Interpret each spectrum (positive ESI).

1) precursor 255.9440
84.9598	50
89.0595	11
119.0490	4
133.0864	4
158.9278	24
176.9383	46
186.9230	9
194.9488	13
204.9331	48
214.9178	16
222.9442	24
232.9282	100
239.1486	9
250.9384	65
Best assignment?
Reads as inorganic or metal-containing ion. (p = 0.80). Retention time: 3.3 min.

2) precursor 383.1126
107.0490	80	C7H7O+
133.0649	25	C9H9O+
135.0439	13	C8H7O2+
147.0441	16	C9H7O2+
173.0593	19	C11H9O2+
188.0467	31	C11H8O3+•
188.0706	11
199.0388	13	C12H7O3+
201.0536	21
219.0650	25	C12H11O4+
227.0341	13	C13H7O4+
255.1008	18	C16H15O3+
308.1035	100	C19H16O4+•
309.1071	11
What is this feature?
Tentative composition C21H19O7+. (p = 0.69). Retention time: 3.3 min.

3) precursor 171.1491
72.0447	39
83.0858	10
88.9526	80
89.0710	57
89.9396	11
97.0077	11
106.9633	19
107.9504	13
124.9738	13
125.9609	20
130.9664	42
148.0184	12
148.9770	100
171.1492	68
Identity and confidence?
Ion C9H19N2O+, likely [M+H]+ of C9H18N2O; structure open. Some main peaks are unassigned, so the spectrum may be mixed. Retention time: 3.3 min.

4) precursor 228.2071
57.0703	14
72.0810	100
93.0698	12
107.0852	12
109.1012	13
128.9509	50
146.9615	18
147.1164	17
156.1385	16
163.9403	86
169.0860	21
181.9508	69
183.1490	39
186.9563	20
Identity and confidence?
Tentative composition C12H26N3O+. A better scan would help confirm this. Retention time: 3.4 min.

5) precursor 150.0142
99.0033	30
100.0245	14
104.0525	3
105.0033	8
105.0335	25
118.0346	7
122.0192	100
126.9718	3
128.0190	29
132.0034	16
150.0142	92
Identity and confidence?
Losses from the precursor: H2O to 132.0034, CO to 122.0192. Retention time: 3.4 min.

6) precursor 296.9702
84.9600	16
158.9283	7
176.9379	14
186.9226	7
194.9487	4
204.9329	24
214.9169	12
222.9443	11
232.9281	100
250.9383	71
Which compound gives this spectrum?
Reads as inorganic or metal-containing ion. (p = 0.80). Retention time: 3.4 min.

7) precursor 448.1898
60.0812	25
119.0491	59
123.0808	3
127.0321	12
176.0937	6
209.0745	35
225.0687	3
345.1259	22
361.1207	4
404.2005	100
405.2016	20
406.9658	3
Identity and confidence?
Ranked ion formulas (unconfirmed): C22H30N3O5S+, score 0.69. If right, neutral C22H29N3O5S, [M+H]+. Assuming C22H30N3O5S+: fragment formulas: 404.2005 C21H30N3O3S+, 345.1259 C18H21N2O3S+, 209.0745 C10H13N2OS+, 127.0321 C5H7N2S+, 119.0491 C8H7O+, 60.0812 C3H10N+. Losses from the precursor: CO2 to 404.2005. Retention time: 3.4 min.

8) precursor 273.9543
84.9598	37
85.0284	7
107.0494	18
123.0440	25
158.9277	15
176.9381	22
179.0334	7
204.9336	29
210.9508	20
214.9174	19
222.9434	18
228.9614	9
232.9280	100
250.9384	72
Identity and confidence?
Reads as inorganic or metal-containing ion. (p = 0.80). Retention time: 3.4 min.

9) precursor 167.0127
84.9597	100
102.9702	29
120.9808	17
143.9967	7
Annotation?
Reads as inorganic or metal-containing ion. (p = 0.80). Retention time: 3.4 min.

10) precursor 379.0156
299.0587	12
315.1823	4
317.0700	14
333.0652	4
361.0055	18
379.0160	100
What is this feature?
Losses from the precursor: H2O to 361.0055, SO3 to 299.0587. Retention time: 3.4 min.

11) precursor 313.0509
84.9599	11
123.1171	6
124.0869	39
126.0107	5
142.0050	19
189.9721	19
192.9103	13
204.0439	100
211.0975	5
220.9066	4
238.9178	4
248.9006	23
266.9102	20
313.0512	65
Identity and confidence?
Tentative composition C12H14ClN4O2S+. Retention time: 3.4 min.

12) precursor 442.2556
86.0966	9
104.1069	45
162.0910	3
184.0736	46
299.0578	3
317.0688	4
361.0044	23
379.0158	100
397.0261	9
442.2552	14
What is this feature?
Tentative composition C19H41NO8P+. Some main peaks are unassigned, so the spectrum may be mixed. Retention time: 3.4 min.

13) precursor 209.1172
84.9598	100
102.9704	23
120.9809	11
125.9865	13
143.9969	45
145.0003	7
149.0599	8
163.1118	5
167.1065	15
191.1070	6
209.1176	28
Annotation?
Ion formula C12H17O3+; adduct and structure open. A better scan would help confirm this. Some main peaks are unassigned, so the spectrum may be mixed. Retention time: 3.5 min.

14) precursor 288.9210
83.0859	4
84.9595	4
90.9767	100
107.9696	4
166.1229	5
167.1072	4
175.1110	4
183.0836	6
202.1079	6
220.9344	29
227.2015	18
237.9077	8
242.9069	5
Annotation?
Reads as inorganic or metal-containing ion. (p = 0.80). Retention time: 3.5 min.

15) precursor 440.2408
79.8969	4
86.0965	25	C5H12N+
104.1070	99	C5H14NO+
169.0754	4
184.0733	100	C5H15NO4P+
225.9034	6
302.0949	5
368.7402	5
440.2400	20	C19H39NO8P+ (precursor)
Annotation?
Tentatively the lipid PC 11:0 (C19H38NO8P, [M+H]+). (p = 0.92). Retention time: 3.5 min.
